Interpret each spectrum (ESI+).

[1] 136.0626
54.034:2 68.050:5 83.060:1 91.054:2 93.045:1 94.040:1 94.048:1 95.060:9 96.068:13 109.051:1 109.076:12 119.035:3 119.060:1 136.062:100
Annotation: The ion is C5H6N5+. Retention 1.0 min.

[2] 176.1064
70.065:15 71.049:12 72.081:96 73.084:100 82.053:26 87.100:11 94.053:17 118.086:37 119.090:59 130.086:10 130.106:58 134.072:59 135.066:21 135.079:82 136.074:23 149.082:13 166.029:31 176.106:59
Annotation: Best ion formula, uncertain: C11H14NO+. This scan alone may not settle the call. Retention 1.0 min.

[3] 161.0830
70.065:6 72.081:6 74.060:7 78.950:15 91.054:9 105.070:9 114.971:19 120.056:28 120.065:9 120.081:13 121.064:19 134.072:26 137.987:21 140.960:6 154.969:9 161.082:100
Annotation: Best ion formula, uncertain: C8H9N4+. Retention 1.0 min.

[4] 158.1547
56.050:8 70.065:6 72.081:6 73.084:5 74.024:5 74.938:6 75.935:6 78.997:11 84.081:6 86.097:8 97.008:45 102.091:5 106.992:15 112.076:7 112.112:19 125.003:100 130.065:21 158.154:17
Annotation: Likely formula C9H19NO ([M+H]+, ion C9H20NO+). Some main peaks are unassigned, so the spectrum may be mixed. Retention 1.0 min.

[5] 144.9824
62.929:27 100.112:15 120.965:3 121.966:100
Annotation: Reads as inorganic or metal-containing ion. This scan alone may not settle the call. (p = 0.78). Retention 1.0 min.

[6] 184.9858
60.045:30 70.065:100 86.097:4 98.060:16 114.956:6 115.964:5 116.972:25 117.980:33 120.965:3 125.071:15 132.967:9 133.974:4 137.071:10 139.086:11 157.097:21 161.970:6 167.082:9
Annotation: Reads as inorganic or metal-containing ion. This scan alone may not settle the call. (p = 0.78). Retention 1.0 min.

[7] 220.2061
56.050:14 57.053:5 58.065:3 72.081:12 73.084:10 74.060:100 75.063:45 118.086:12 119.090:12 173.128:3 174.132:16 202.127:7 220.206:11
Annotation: Low-mass fragments fit 72.081 C4H10N+, 56.050 C3H6N+. Formula: undetermined. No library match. Retention 1.1 min.

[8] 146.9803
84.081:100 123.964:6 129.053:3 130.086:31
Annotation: Formula: undetermined. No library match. Retention 1.1 min.

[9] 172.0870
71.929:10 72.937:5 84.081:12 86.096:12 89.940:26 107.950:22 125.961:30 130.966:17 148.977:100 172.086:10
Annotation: Reads as inorganic or metal-containing ion. (p = 0.80). Retention 1.1 min.

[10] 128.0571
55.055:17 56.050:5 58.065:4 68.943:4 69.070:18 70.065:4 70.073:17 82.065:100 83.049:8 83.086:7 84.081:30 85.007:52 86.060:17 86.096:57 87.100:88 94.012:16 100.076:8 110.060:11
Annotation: Best ion formula, uncertain: C3H6N5O+. The call may need more than this one scan. Some main peaks are unassigned, so the spectrum may be mixed. Retention 1.1 min.

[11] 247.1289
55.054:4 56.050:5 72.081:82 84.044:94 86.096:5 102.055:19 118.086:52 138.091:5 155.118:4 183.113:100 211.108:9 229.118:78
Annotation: Tentatively H-glu-val-oh, CC(C)C(NC(=O)C(N)CCC(=O)O)C(=O)O or a related isomer (C10H18N2O5, [M+H]+). Class: Carboxylic acids and derivatives. (p = 0.66). Retention 1.1 min.
Candidates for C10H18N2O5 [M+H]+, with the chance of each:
- 0.66 H-glu-val-oh, CC(C)C(NC(=O)C(N)CCC(=O)O)C(=O)O
- 0.04 gamma-glutamylvaline, CC(C)C(NC(=O)CCC(N)C(=O)O)C(=O)O
- 0.30 none of these
Peaks:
- m/z 56.050 C3H6N+
- m/z 72.081 C4H10N+
- m/z 84.044 C4H6NO+
- m/z 86.096 C5H12N+
- m/z 102.055 C4H8NO2+
- m/z 118.086 C5H12NO2+
- m/z 138.091 C8H12NO+
- m/z 155.118 C8H15N2O+ loss of C2H4O4
- m/z 183.113 C9H15N2O2+ loss of CH2O2 + H2O
- m/z 211.108 C10H15N2O3+ loss of 2 H2O
- m/z 229.118 C10H17N2O4+ loss of H2O

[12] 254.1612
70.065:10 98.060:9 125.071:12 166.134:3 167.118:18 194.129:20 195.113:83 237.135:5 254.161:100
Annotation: Tentatively Verpacamide A, NC(N)=NCCCC1NC(=O)C2CCCN2C1=O or a related isomer (C11H19N5O2, [M+H]+). Class: Carboxylic acids and derivatives. (p = 0.60). Retention 1.1 min.
Candidates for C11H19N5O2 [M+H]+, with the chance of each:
- 0.60 Verpacamide A, NC(N)=NCCCC1NC(=O)C2CCCN2C1=O
- 0.40 none of these
Peaks:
- m/z 70.065 C4H8N+
- m/z 98.060 C5H8NO+
- m/z 125.071 C6H9N2O+
- m/z 167.118 C9H15N2O+ loss of C2H5N3O
- m/z 194.129 C10H16N3O+ loss of CH4N2O
- m/z 195.113 C10H15N2O2+ loss of CH5N3
- m/z 237.135 C11H17N4O2+ loss of NH3
- m/z 254.161 C11H20N5O2+ (precursor)

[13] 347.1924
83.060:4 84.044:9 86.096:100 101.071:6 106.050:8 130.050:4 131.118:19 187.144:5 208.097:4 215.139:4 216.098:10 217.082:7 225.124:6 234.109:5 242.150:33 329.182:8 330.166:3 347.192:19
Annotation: Tentatively Ile-Gln-Ser, CCC(C)C(N)C(=O)NC(CCC(N)=O)C(=O)NC(CO)C(=O)O or a related isomer (C14H26N4O6, [M+H]+). Class: Polypeptides. (p = 0.51). Retention 1.1 min.
Candidates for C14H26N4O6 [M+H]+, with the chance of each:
- 0.20 Ile-Gln-Ser, CCC(C)C(N)C(=O)NC(CCC(N)=O)C(=O)NC(CO)C(=O)O
- 0.12 Leu-Gln-Ser, CC(C)CC(N)C(=O)NC(CCC(N)=O)C(=O)NC(CO)C(=O)O
- 0.68 none of these
Peaks:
- m/z 83.060 C4H7N2+
- m/z 84.044 C4H6NO+
- m/z 86.096 C5H12N+
- m/z 101.071 C4H9N2O+
- m/z 106.050 C3H8NO3+
- m/z 130.050 C5H8NO3+
- m/z 131.118 C6H15N2O+
- m/z 187.144 C9H19N2O2+
- m/z 208.097 C11H14NO3+
- m/z 215.139 C10H19N2O3+
- m/z 216.098 C8H14N3O4+
- m/z 217.082 C8H13N2O5+
- m/z 225.124 C11H17N2O3+
- m/z 234.109 C8H16N3O5+
- m/z 242.150 C11H20N3O3+
- m/z 329.182 C14H25N4O5+ loss of H2O
- m/z 347.192 C14H27N4O6+ (precursor)

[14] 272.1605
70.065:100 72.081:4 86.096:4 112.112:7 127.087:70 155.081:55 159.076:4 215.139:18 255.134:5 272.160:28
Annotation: Tentatively Gly-Pro-Val, CC(C)C(NC(=O)C1CCCN1C(=O)CN)C(=O)O or a related isomer (C12H21N3O4, [M+H]+). Class: Polypeptides. (p = 0.68). Retention 1.1 min.
Candidates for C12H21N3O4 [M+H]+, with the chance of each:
- 0.68 Gly-Pro-Val, CC(C)C(NC(=O)C1CCCN1C(=O)CN)C(=O)O
- 0.32 none of these
Peaks:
- m/z 70.065 C4H8N+
- m/z 72.081 C4H10N+
- m/z 112.112 C7H14N+
- m/z 127.087 C6H11N2O+
- m/z 155.081 C7H11N2O2+
- m/z 215.139 C10H19N2O3+ loss of C2H3NO
- m/z 255.134 C12H19N2O4+ loss of NH3
- m/z 272.160 C12H22N3O4+ (precursor)

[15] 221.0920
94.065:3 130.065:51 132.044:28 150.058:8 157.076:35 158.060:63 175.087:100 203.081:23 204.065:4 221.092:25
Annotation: [M+H]+ of C11H12N2O3; best candidate, uncertain: Oxindolylalanine, NC(CC1C(=O)Nc2ccccc21)C(=O)O. Class: Indoles and derivatives. (p = 0.64). Retention 1.1 min.
Candidates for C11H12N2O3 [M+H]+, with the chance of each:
- 0.64 Oxindolylalanine, NC(CC1C(=O)Nc2ccccc21)C(=O)O
- 0.04 O=C(O)C1CC2c3ccccc3NOC2N1
- 0.04 2-(3-amino-2-oxo-3,4-dihydro-1H-quinolin-4-yl)acetic acid, NC1C(=O)Nc2ccccc2C1CC(=O)O
- 0.03 O=C(O)C1CC2(O)c3ccccc3NC2N1
- 0.25 none of these
Peaks:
- m/z 130.065 C9H8N+ loss of C2H5NO3
- m/z 132.044 C8H6NO+ loss of C3H7NO2
- m/z 157.076 C10H9N2+ loss of CH2O2 + H2O
- m/z 158.060 C10H8NO+ loss of CH5NO2
- m/z 175.087 C10H11N2O+ loss of CH2O2
- m/z 203.081 C11H11N2O2+ loss of H2O
- m/z 204.065 C11H10NO3+ loss of NH3
- m/z 221.092 C11H13N2O3+ (precursor)

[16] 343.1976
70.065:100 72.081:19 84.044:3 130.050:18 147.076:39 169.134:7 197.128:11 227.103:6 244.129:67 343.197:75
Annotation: Likely Val-Pro-Gln, CC(C)C(N)C(=O)N1CCCC1C(=O)NC(CCC(N)=O)C(=O)O or a close isomer (C15H26N4O5, [M+H]+). Class: Carboxylic acids and derivatives. (p = 0.70). Retention 1.1 min.
Candidates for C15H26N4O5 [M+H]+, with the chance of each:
- 0.70 Val-Pro-Gln, CC(C)C(N)C(=O)N1CCCC1C(=O)NC(CCC(N)=O)C(=O)O
- 0.30 none of these
Peaks:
- m/z 70.065 C4H8N+
- m/z 72.081 C4H10N+
- m/z 130.050 C5H8NO3+
- m/z 147.076 C5H11N2O3+
- m/z 169.134 C9H17N2O+
- m/z 197.128 C10H17N2O2+
- m/z 227.103 C10H15N2O4+
- m/z 244.129 C10H18N3O4+ loss of C5H9NO
- m/z 343.197 C15H27N4O5+ (precursor)

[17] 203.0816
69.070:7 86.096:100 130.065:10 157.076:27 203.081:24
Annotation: The ion is C11H11N2O2+. This scan alone may not settle the call. Some main peaks are unassigned, so the spectrum may be mixed. Retention 1.1 min.

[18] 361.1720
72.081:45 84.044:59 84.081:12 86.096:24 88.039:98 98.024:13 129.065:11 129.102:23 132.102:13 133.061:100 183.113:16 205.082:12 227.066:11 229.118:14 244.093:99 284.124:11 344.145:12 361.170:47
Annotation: Likely Asp-Gln-Val, CC(C)C(NC(=O)C(CCC(N)=O)NC(=O)C(N)CC(=O)O)C(=O)O or a close isomer (C14H24N4O7, [M+H]+). (p = 0.71). Retention 1.1 min.
Candidates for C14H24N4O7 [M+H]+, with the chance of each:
- 0.71 Asp-Gln-Val, CC(C)C(NC(=O)C(CCC(N)=O)NC(=O)C(N)CC(=O)O)C(=O)O
- 0.29 none of these
Peaks:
- m/z 72.081 C4H10N+
- m/z 84.044 C4H6NO+
- m/z 84.081 C5H10N+
- m/z 86.096 C5H12N+
- m/z 88.039 C3H6NO2+
- m/z 98.024 C4H4NO2+
- m/z 129.065 C5H9N2O2+
- m/z 129.102 C6H13N2O+
- m/z 132.102 C6H14NO2+
- m/z 133.061 C4H9N2O3+
- m/z 183.113 C9H15N2O2+
- m/z 205.082 C7H13N2O5+
- m/z 227.066 C9H11N2O5+
- m/z 229.118 C10H17N2O4+
- m/z 244.093 C9H14N3O5+
- m/z 284.124 C12H18N3O5+ loss of C2H7NO2
- m/z 344.145 C14H22N3O7+ loss of NH3
- m/z 361.170 C14H25N4O7+ (precursor)

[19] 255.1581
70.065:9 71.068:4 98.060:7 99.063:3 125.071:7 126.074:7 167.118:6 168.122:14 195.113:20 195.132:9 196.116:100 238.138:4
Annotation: Low-mass fragments fit 70.065 C4H8N+. Formula: undetermined. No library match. Retention 1.1 min.

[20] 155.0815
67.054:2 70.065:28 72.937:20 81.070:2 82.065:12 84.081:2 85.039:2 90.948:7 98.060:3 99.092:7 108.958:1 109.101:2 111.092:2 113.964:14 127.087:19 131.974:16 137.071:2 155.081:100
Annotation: Tentatively Cyclo-prolylglycine, O=C1NCC(=O)N2CCCC12 or a related isomer (C7H10N2O2, [M+H]+). Class: Carboxylic acids and derivatives. (p = 0.67). Retention 1.1 min.
Candidates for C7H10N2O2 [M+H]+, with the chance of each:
- 0.67 Cyclo-prolylglycine, O=C1NCC(=O)N2CCCC12
- 0.33 none of these
Peaks:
- m/z 67.054 C5H7+ loss of C2H4N2O2
- m/z 70.065 C4H8N+ loss of C3H3NO2
- m/z 81.070 C6H9+ loss of CH2N2O2
- m/z 82.065 C5H8N+ loss of C2H3NO2
- m/z 84.081 C5H10N+ loss of C2HNO2
- m/z 85.039 C3H5N2O+ loss of C4H6O
- m/z 98.060 C5H8NO+ loss of C2H3NO
- m/z 99.092 C5H11N2+ loss of C2O2
- m/z 111.092 C6H11N2+ loss of CO2
- m/z 127.087 C6H11N2O+ loss of CO
- m/z 137.071 C7H9N2O+ loss of H2O
- m/z 155.081 C7H11N2O2+ (precursor)

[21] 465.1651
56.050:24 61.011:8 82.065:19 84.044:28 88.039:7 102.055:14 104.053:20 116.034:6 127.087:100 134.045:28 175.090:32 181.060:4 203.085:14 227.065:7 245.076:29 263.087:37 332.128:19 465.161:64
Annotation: Tentative formulas, best first: C17H29N4O9S+ 0.59. The first would be C17H28N4O9S as [M+H]+. If C17H29N4O9S+: fragments: 332.128 C13H22N3O5S+, 263.087 C9H15N2O7+, 245.076 C9H13N2O6+, 227.065 C13H11N2S+, 181.060 C8H9N2O3+, 175.090 C7H15N2OS+, 134.045 C4H8NO4+, 127.087 C6H11N2O+, 116.034 C4H6NO3+, 104.053 C4H10NS+, 102.055 C4H8NO2+, 88.039 C3H6NO2+, 84.044 C4H6NO+, 82.065 C5H8N+, 61.011 C2H5S+, 56.050 C3H6N+. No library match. Retention 1.2 min.

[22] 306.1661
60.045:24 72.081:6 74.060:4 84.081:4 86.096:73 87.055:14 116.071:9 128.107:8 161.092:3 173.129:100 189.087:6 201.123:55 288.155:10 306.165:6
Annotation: Likely formula C12H23N3O6 ([M+H]+, ion C12H24N3O6+). Class: Polypeptides. (p = 1.00). Retention 1.2 min.
Candidates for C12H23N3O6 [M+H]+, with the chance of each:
- 0.16 Ser-Leu-Ser, CC(C)CC(NC(=O)C(N)CO)C(=O)NC(CO)C(=O)O
- 0.04 Ser-Ile-Ser, CCC(C)C(NC(=O)C(N)CO)C(=O)NC(CO)C(=O)O
- 0.80 none of these
Peaks:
- m/z 60.045 C2H6NO+
- m/z 72.081 C4H10N+
- m/z 86.096 C5H12N+
- m/z 87.055 C3H7N2O+
- m/z 116.071 C5H10NO2+
- m/z 128.107 C7H14NO+
- m/z 173.129 C8H17N2O2+
- m/z 189.087 C7H13N2O4+
- m/z 201.123 C9H17N2O3+
- m/z 288.155 C12H22N3O5+ loss of H2O
- m/z 306.165 C12H24N3O6+ (precursor)

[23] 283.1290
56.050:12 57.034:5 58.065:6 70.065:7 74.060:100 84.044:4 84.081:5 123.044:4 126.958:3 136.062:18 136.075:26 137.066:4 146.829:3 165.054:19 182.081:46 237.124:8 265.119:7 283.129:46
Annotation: Likely Thr-Tyr, CC(O)C(N)C(=O)NC(Cc1ccc(O)cc1)C(=O)O or a close isomer (C13H18N2O5, [M+H]+). Class: Carboxylic acids and derivatives. (p = 0.75). Retention 1.2 min.
Candidates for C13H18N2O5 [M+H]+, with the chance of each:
- 0.75 Thr-Tyr, CC(O)C(N)C(=O)NC(Cc1ccc(O)cc1)C(=O)O
- 0.25 none of these
Peaks:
- m/z 56.050 C3H6N+
- m/z 57.034 C3H5O+
- m/z 58.065 C3H8N+
- m/z 70.065 C4H8N+
- m/z 74.060 C3H8NO+
- m/z 84.044 C4H6NO+
- m/z 84.081 C5H10N+
- m/z 123.044 C7H7O2+
- m/z 136.075 C8H10NO+
- m/z 165.054 C9H9O3+
- m/z 182.081 C9H12NO3+
- m/z 237.124 C12H17N2O3+ loss of CH2O2
- m/z 265.119 C13H17N2O4+ loss of H2O
- m/z 283.129 C13H19N2O5+ (precursor)

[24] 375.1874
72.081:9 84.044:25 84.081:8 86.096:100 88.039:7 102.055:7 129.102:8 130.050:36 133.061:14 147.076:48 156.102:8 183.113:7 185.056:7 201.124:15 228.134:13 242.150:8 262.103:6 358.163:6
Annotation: Tentatively Ile-Asp-Gln, CCC(C)C(N)C(=O)NC(CC(=O)O)C(=O)NC(CCC(N)=O)C(=O)O or a related isomer (C15H26N4O7, [M+H]+). (p = 0.51). Retention 1.2 min.
Peaks:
- m/z 72.081 C4H10N+
- m/z 84.044 C4H6NO+
- m/z 84.081 C5H10N+
- m/z 86.096 C5H12N+
- m/z 88.039 C3H6NO2+
- m/z 102.055 C4H8NO2+
- m/z 129.102 C6H13N2O+
- m/z 130.050 C5H8NO3+
- m/z 133.061 C4H9N2O3+
- m/z 147.076 C5H11N2O3+
- m/z 156.102 C8H14NO2+
- m/z 183.113 C9H15N2O2+
- m/z 185.056 C7H9N2O4+
- m/z 201.124 C9H17N2O3+
- m/z 228.134 C10H18N3O3+
- m/z 242.150 C11H20N3O3+
- m/z 262.103 C9H16N3O6+

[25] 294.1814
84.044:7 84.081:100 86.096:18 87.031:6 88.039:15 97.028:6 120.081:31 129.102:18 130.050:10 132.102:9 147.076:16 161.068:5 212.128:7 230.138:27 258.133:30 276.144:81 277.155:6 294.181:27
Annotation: Likely formula C15H23N3O3 ([M+H]+, ion C15H24N3O3+). (p = 0.88). Retention 1.2 min.
Candidates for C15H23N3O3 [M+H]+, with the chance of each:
- 0.47 Lysylphenylalanine, NCCCCC(N)C(=O)NC(Cc1ccccc1)C(=O)O
- 0.06 phenylalanyllysine, NCCCCC(NC(=O)C(N)Cc1ccccc1)C(=O)O
- 0.47 none of these
Peaks:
- m/z 84.044 C4H6NO+
- m/z 84.081 C5H10N+
- m/z 86.096 C5H12N+
- m/z 88.039 C3H6NO2+
- m/z 97.028 C5H5O2+
- m/z 120.081 C8H10N+
- m/z 129.102 C6H13N2O+
- m/z 130.050 C5H8NO3+
- m/z 132.102 C6H14NO2+
- m/z 147.076 C5H11N2O3+
- m/z 212.128 C11H18NO3+ loss of C4H6N2
- m/z 277.155 C15H21N2O3+ loss of NH3
- m/z 294.181 C15H24N3O3+ (precursor)

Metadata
Organism or sample type: Pseudomonas aeruginosa
Acquired on: Q Exactive
Material: culture
Medium: Lysogeny Broth (LB)
Strain: isolate VVP10
Extract: ethyl acetate then methanol
Health: cystic fibrosis clinical isolate
Title: P aeruginosa specialized metabolome
